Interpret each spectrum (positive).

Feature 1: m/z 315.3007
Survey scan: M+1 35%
strong: 280.2638 [C18H34NO+ (H2O + NH3 lost)]; 297.2900 [C18H37N2O+ (H2O lost)]; 315.3004 [precursor]
medium: 81.0706 [C6H9+]; 220.2100
weak: 50.9209; 51.9536; 69.0707 [C5H9+]; 86.0844; 98.9439; 109.1017 [C8H13+]; 117.9369; 136.0621; 270.9733
Interpretation: Tentative composition C18H39N2O2+. RT 347 s. Energy setting: 35.

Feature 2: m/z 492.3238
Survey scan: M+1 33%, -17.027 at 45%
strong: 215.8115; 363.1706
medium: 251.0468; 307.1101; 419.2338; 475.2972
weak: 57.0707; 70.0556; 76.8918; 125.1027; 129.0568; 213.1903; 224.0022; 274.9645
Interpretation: Composition C28H47NO4P+; not identified further. This scan alone may not settle the call. RT 349 s. Energy setting: 35.

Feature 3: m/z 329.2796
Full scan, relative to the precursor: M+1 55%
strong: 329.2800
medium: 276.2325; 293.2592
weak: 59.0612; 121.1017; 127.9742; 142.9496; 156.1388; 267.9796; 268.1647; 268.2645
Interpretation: Precursor loses 2 H2O to 293.2592. Small ions: 156.1388 C9H18NO+, 121.1017 C9H13+. No confident formula. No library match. RT 349 s. Energy setting: 35.

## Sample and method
Mass spectrometer: Q Exactive
Study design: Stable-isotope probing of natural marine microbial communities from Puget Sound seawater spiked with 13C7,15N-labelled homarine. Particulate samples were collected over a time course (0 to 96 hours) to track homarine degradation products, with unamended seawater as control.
Run type: standard
Material: standard mix of compounds in water
Method: HILIC positive mode DDA
Sample: sample source: Standards; chromatography: HILIC; SeQuant ZIC- pHILIC (150 x 2.1mm,5um)
Title: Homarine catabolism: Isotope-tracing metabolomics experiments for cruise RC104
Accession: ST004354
